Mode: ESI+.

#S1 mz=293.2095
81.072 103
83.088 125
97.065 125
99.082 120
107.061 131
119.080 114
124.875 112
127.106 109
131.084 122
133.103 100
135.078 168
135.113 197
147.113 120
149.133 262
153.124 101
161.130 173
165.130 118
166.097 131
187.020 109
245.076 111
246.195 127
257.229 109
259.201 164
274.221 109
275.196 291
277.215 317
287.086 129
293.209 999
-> Ion formula probably C18H29O3+. This scan alone may not settle the call. Much of the strong signal is not assigned to this ion. Retention time: 5.9 min.

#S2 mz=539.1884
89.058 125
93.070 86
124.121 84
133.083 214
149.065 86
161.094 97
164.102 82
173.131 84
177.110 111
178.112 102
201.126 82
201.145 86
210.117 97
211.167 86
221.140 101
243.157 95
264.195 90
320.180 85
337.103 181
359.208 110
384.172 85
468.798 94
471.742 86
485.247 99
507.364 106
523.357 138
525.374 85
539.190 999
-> The ion is C27H32NaO10+. This ion alone may not settle the call. Retention time: 5.9 min.

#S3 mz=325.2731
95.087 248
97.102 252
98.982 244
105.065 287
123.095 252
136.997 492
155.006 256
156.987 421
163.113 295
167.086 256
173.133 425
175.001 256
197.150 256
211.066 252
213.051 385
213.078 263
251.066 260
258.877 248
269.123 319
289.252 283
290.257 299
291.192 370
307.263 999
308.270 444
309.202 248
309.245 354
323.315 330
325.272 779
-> Ion formula probably C20H37O3+. Much of the strong signal is not assigned to this ion. Retention time: 6.0 min.

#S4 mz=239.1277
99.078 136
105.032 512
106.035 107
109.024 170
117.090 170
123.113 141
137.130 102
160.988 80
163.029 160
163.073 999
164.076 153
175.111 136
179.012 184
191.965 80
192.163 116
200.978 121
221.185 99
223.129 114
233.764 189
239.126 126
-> Ion formula probably C13H19O4+. Much of the strong signal is not assigned to this ion. Retention time: 6.0 min.

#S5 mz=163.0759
105.033 586 C7H5O+ (C3H6O lost)
106.036 54
163.076 999 precursor
-> Ion formula probably C10H11O2+. This scan alone may not settle the call. Confidence 0.85. Retention time: 6.0 min.
Possible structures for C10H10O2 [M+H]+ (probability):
Benzoylacetone, CC(=O)CC(=O)c1ccccc1, p=30%
Allyl benzoate, C=CCOC(=O)c1ccccc1, p=13%
none of these, p=57%

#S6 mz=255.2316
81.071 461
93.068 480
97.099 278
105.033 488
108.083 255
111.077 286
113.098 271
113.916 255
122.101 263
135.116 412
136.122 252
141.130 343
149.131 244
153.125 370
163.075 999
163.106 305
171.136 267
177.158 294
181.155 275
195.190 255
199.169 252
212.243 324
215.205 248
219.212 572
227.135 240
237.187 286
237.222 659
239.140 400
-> Ion formula probably C16H31O2+. Much of the strong signal is not assigned to this ion. Retention time: 6.1 min.

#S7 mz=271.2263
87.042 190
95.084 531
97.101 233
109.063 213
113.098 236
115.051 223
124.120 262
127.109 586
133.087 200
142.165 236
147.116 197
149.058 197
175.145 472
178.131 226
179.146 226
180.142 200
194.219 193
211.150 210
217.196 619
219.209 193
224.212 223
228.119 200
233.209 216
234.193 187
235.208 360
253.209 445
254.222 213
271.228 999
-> Small ions: 97.101 C7H13+. Retention time: 6.1 min.

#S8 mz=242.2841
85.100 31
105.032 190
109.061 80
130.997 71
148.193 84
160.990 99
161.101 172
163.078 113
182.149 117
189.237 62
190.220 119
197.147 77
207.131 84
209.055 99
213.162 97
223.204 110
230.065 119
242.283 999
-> Ion formula probably C16H36N+. Retention time: 6.1 min.

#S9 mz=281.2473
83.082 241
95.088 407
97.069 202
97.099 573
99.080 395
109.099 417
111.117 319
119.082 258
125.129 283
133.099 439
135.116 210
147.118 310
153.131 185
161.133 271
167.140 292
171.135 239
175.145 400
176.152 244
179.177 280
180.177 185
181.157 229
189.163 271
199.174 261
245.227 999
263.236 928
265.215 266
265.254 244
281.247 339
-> The ion is C18H33O2+. Much of the strong signal is not assigned to this ion. Retention time: 6.2 min.

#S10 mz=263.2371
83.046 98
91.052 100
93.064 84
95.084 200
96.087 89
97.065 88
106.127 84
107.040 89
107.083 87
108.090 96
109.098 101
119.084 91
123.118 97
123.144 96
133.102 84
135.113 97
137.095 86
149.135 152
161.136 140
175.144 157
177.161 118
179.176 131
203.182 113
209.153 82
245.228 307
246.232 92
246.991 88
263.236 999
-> The ion is C18H31O+. Retention time: 6.3 min.

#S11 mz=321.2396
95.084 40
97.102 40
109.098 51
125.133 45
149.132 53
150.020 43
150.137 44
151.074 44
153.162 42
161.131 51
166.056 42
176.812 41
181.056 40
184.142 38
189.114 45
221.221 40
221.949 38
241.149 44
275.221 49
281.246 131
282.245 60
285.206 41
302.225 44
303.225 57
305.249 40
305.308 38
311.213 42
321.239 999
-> Small ions: 161.131 C12H17+, 125.133 C9H17+. Retention time: 6.3 min.

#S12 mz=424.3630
89.058 93
99.119 41
123.111 61
125.131 57
133.086 173
169.194 50 C12H25+
177.113 87
180.994 54
195.124 40
227.087 41
237.049 49
239.147 297 C10H23O6+
240.149 51
263.235 46
301.142 139
302.145 60
302.275 45
385.178 50
407.337 999 C22H47O6+ (NH3 lost)
408.340 350
409.350 54
424.363 151 precursor
-> [M+NH4]+ of C22H46O6; a weak lead is Laureth-5, CCCCCCCCCCCCOCCOCCOCCOCCOCCO or something close to it. This scan alone may not settle the call. Confidence 0.53. Retention time: 6.5 min.
Possible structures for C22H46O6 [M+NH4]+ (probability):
Laureth-5, CCCCCCCCCCCCOCCOCCOCCOCCOCCO, p=53%
CCCCCCCCOCCOCCOCCOCCOCCOCCCC, p=3%
none of these, p=44%

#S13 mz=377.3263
78.971 24
83.091 24
85.100 110 C6H13+
89.058 194
99.117 72 C7H15+
103.036 36
111.111 34
113.130 92
125.149 24
127.147 88 C9H19+
133.084 191
133.107 29
134.091 25
151.098 38
163.096 23 C7H15O4+
177.111 154
178.117 26
191.091 24
195.123 526 C8H19O5+
196.125 53
227.233 30
233.090 25
244.159 25
271.267 44
323.662 25
346.221 29
363.307 87 C20H43O5+ (CH2 lost)
377.326 999 precursor
-> C21H45O5+; most likely C21H44O5 as [M+H]+. No structure assigned. This scan alone may not settle the call. Confidence 0.83. Retention time: 6.8 min.
Possible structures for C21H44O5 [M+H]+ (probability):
2-[2-[2-(2-tridecoxyethoxy)ethoxy]ethoxy]ethanol, CCCCCCCCCCCCCOCCOCCOCCOCCO, p=30%
1-[2-[2-[2-(2-hexoxyethoxy)ethoxy]ethoxy]ethoxy]heptane, CCCCCCCOCCOCCOCCOCCOCCCCCC, p=4%
2-[2-[2-(2-tridecan-5-yloxyethoxy)ethoxy]ethoxy]ethanol, CCCCCCCCC(CCCC)OCCOCCOCCOCCO, p=4%
2-[2-[2-(2-tridecan-6-yloxyethoxy)ethoxy]ethoxy]ethanol, CCCCCCCC(CCCCC)OCCOCCOCCOCCO, p=4%
2-[2-[2-(2-tridecan-7-yloxyethoxy)ethoxy]ethoxy]ethanol, CCCCCCC(CCCCCC)OCCOCCOCCOCCO, p=4%
none of these, p=54%

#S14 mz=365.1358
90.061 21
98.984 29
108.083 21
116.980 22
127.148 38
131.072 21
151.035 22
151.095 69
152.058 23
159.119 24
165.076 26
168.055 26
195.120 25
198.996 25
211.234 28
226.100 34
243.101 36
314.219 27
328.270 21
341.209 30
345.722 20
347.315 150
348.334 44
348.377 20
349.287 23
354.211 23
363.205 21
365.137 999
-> Small ions: 127.148 C9H19+. Retention time: 7.0 min.

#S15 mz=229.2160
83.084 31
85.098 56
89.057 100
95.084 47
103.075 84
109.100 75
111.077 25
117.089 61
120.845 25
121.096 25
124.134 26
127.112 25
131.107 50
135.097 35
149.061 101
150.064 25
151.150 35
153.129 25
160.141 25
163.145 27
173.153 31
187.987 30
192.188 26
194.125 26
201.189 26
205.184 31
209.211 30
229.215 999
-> The ion is C14H29O2+. Retention time: 7.1 min.

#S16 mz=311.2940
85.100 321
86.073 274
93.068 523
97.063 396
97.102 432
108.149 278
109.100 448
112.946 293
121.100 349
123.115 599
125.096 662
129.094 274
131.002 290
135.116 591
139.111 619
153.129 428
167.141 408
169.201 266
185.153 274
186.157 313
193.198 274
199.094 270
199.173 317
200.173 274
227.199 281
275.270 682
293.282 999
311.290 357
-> The ion is C20H39O2+. Retention time: 7.1 min.

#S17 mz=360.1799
105.032 212 C7H5O+
163.074 999 C10H11O2+
164.078 161
-> The ion is C20H26NO5+. This scan alone may not settle the call. Confidence 0.91. Retention time: 7.1 min.

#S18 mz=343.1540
85.100 50 C6H13+
91.056 42
105.031 211
106.034 104
163.074 999 C10H11O2+
164.079 56
-> [M+H]+ of C20H22O5; a weak lead is Di(propylene glycol) dibenzoate, CC(COCC(C)OC(=O)c1ccccc1)OC(=O)c1ccccc1 or something close to it. This scan alone may not settle the call. Confidence 0.69. Retention time: 7.1 min.
Possible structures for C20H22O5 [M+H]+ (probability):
Di(propylene glycol) dibenzoate, CC(COCC(C)OC(=O)c1ccccc1)OC(=O)c1ccccc1, p=41%
2-(2-benzoyloxypropoxy)propyl benzoate, CC(COC(=O)c1ccccc1)OCC(C)OC(=O)c1ccccc1, p=6%
3-(3-benzoyloxypropoxy)propyl benzoate, O=C(OCCCOCCCOC(=O)c1ccccc1)c1ccccc1, p=5%
none of these, p=48%

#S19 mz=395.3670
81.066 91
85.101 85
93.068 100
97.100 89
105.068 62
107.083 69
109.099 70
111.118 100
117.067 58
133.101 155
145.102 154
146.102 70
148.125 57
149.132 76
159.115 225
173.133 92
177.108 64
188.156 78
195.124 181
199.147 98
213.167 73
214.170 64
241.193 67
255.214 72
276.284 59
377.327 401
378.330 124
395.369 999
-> Small ions: 159.115 C12H15+, 149.132 C11H17+, 133.101 C10H13+, 85.101 C6H13+. Retention time: 7.2 min.

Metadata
Source: Homo sapiens
Instrument: maXis
Preparation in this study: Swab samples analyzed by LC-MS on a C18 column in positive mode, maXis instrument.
Method: C18 column, positive mode, maXis
Material: skin swab, foot
Title: Surferbiome London
Keywords: surferbiome, american gut
